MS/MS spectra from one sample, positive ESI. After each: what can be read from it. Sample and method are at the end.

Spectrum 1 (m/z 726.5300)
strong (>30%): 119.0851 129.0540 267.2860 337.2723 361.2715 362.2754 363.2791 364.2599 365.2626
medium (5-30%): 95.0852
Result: Best ion formula, uncertain: C41H75NO7P+. The selected precursor is its M+2 isotope peak. Retention time: 2617 s.

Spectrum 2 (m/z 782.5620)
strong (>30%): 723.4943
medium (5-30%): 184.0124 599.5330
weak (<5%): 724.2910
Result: Best ion formula, uncertain: C42H82NNaO8P+. This scan alone may not settle the call. Retention time: 2683 s.

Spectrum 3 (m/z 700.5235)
strong (>30%): 364.2831 [C22H38NO3+]
medium (5-30%): 337.2812 682.5654
weak (<5%): 390.2831
Result: Probably PE 34:1, C39H76NO8P, as [M+H-H2O]+. Retention time: 2674 s.

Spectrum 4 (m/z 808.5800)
strong (>30%): 749.5053 [C41H75NaO8P+ loss of C3H9N]
medium (5-30%): 184.0067 625.5259 [C36H75NaO4P+ loss of C8H9NO4]
weak (<5%): 750.5370
Result: C44H84NNaO8P+; most likely C44H84NO8P as [M+Na]+. No structure assigned. Class: Glycerophospholipids. Retention time: 2623 s.

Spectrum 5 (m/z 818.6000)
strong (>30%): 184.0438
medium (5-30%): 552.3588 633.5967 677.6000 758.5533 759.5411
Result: Best ion formula, uncertain: C48H85NO7P+. This scan alone may not settle the call. Retention time: 2549 s.

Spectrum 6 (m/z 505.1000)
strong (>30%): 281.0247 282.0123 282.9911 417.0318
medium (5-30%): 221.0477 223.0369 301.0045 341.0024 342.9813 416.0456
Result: Likely siloxane background ion. This scan alone may not settle the call. Retention time: 2492 s.

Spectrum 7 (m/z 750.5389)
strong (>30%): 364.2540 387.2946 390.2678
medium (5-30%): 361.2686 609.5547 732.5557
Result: Ion formula C43H77NO7P+; adduct and structure open. This scan alone may not settle the call. Retention time: 2662 s.

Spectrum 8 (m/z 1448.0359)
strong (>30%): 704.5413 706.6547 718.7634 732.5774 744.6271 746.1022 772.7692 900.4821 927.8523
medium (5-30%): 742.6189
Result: Best ion formula, uncertain: C82H149N2O14P2+. This ion alone may not settle the call. Much of the strong signal is not assigned to this ion. Retention time: 2567 s.

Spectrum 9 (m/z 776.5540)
strong (>30%): 387.2738 390.2609 [C23H36NO4+]
medium (5-30%): 635.5339 758.5638
weak (<5%): 184.0036 416.2576
Result: Lipid PE O-40:7 (C45H78NO7P, [M+H]+); chains and positions are not fixed. This scan alone may not settle the call. Retention time: 2657 s.

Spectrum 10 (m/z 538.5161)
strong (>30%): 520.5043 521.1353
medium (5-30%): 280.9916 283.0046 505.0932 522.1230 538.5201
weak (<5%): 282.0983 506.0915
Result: Best ion formula, uncertain: C34H68NO3+. This scan alone may not settle the call. Much of the strong signal is not assigned to this ion. Retention time: 2654 s.

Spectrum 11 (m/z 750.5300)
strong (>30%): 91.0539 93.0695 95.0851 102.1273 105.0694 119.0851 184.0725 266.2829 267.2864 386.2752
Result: Small ions: 119.0851 C9H11+, 105.0694 C8H9+, 102.1273 C6H16N+, 95.0851 C7H11+, 93.0695 C7H9+, 91.0539 C7H7+. No confident formula. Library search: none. Retention time: 2533 s.

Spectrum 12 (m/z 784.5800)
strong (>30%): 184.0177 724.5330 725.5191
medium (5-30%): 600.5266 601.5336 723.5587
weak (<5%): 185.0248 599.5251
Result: Best ion formula, uncertain: C44H83NO8P+. Much of the strong signal is not assigned to this ion. Retention time: 2642 s.

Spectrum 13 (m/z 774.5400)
strong (>30%): 385.2540 390.2628 [C23H36NO4+]
medium (5-30%): 184.0047 756.5432
weak (<5%): 633.5118
Result: Ion formula C45H77NO7P+; adduct and structure open. This scan alone may not settle the call. Retention time: 2558 s.

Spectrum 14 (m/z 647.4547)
strong (>30%): 535.3317 [C34H48O3P+ loss of C8H16]
medium (5-30%): 479.2692 [C30H40O3P+ loss of C12H24] 591.3945 [C38H56O3P+ loss of C4H8]
Result: Likely Irgafos 168, CC(C)(C)c1ccc(OP(Oc2ccc(C(C)(C)C)cc2C(C)(C)C)Oc2ccc(C(C)(C)C)cc2C(C)(C)C)c(C(C)(C)C)c1 or a close isomer (C42H63O3P, [M+H]+). Retention time: 2501 s.
Possible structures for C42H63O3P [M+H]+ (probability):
  Irgafos 168, CC(C)(C)c1ccc(OP(Oc2ccc(C(C)(C)C)cc2C(C)(C)C)Oc2ccc(C(C)(C)C)cc2C(C)(C)C)c(C(C)(C)C)c1 0.41
  not listed 0.59

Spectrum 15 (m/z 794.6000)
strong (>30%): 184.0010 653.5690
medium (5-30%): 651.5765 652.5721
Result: Best ion formula, uncertain: C46H85NO7P+. This scan alone may not settle the call. Retention time: 2683 s.

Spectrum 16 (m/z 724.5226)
strong (>30%): 361.2613 [C22H35NO3+•] 364.2361
medium (5-30%): 706.5509
weak (<5%): 365.1757 390.2653 583.5157
Result: Best ion formula, uncertain: C41H75NO7P+. This scan alone may not settle the call. Retention time: 2519 s.

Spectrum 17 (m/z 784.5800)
strong (>30%): 184.0352 [C8H8O5+•] 724.5157 725.5361
medium (5-30%): 600.5329 [C39H70NO3+ loss of C5H13O5P] 601.5065 723.5596
weak (<5%): 184.8738
Result: A weak lead: PC 36:3, C44H82NO8P, [M+H]+. Retention time: 2573 s.

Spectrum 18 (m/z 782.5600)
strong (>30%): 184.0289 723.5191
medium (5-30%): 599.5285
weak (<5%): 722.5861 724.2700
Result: A weak lead: PC 34:1, C42H82NO8P, [M+Na]+. This scan alone may not settle the call. Retention time: 2552 s.

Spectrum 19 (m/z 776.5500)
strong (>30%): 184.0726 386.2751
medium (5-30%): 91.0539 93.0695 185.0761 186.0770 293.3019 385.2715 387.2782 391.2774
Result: Small ions: 93.0695 C7H9+, 91.0539 C7H7+. No confident formula. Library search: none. Retention time: 2495 s.

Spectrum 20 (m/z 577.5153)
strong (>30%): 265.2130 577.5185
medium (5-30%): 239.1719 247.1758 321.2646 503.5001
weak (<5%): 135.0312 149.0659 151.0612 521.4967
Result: Ion formula C37H69O4+; adduct and structure open. This scan alone may not settle the call. Retention time: 2676 s.

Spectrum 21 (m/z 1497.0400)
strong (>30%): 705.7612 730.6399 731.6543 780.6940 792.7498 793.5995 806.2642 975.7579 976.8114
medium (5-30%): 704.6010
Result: Best ion formula, uncertain: C83H152NO17P2+. This scan alone may not settle the call. Much of the strong signal is not assigned to this ion. Retention time: 2481 s.

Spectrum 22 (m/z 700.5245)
strong (>30%): 364.2608
medium (5-30%): 337.2609 [C20H35NO3+•] 390.2664 682.5366
weak (<5%): 362.2298
Result: Best ion formula, uncertain: C39H75NO7P+. Class: Glycerophospholipids. Retention time: 2612 s.

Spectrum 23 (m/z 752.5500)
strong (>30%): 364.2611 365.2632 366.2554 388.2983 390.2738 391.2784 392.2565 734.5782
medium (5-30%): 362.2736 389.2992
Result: No confident formula. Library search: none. Retention time: 2583 s.

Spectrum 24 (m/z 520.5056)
strong (>30%): 264.2677 [C18H34N+]
medium (5-30%): 252.2677 [C17H34N+] 282.2782 [C18H36NO+]
Result: A weak lead: Cer 34:1;O2, C34H67NO3, [M+H-H2O]+. Retention time: 2644 s.

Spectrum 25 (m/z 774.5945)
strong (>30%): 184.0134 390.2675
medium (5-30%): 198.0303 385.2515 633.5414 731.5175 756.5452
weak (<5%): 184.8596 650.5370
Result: Best ion formula, uncertain: C43H85NO8P+. This scan alone may not settle the call. Retention time: 2664 s.

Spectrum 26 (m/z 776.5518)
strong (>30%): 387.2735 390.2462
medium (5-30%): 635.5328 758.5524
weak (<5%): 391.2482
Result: Ion formula C45H79NO7P+; adduct and structure open. This scan alone may not settle the call. Retention time: 2595 s.

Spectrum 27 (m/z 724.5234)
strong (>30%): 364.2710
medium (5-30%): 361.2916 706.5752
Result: Ion formula C41H75NO7P+; adduct and structure open. This scan alone may not settle the call. Retention time: 2639 s.

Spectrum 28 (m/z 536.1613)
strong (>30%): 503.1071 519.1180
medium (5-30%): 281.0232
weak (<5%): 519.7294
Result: Likely siloxane background ion. This scan alone may not settle the call. Retention time: 2594 s.

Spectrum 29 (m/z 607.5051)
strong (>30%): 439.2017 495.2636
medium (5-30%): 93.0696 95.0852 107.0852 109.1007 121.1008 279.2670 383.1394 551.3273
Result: Small ions: 121.1008 C9H13+, 109.1007 C8H13+, 107.0852 C8H11+, 95.0852 C7H11+, 93.0696 C7H9+. No confident formula. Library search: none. Retention time: 2490 s.

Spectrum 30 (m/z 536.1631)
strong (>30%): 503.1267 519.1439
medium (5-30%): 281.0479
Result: Likely siloxane background ion. This scan alone may not settle the call. Retention time: 2522 s.

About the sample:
Organism: Homo sapiens
MS platform: LTQ Orbitrap Velos
Preparation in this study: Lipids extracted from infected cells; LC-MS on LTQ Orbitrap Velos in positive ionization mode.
Sample metadata: strain: 2B4; method: lipidomics, positive ionization, LTQ Orbitrap Velos; treatment: icSARS-CoV infection; material: cells; time: 0 h post-infection; dose: MOI 5
Study: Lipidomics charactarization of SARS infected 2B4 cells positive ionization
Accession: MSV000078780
